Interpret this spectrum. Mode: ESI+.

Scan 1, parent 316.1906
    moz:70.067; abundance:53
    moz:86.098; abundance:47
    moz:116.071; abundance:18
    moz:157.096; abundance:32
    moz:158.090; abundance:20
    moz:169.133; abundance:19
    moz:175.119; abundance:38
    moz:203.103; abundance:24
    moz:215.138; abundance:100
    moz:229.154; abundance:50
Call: Ion formula probably C19H26NO3+. This spectrum alone may not be enough to confirm it. Much of the strong signal is not assigned to this ion. Eluted at 88 s.

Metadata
Species: Mus musculus
MS platform: impact
Preparation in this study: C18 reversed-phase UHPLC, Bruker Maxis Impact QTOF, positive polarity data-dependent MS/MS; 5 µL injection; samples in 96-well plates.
Sample: method: C18 RP-UHPLC, Bruker Maxis Impact, positive mode LC-MS/MS
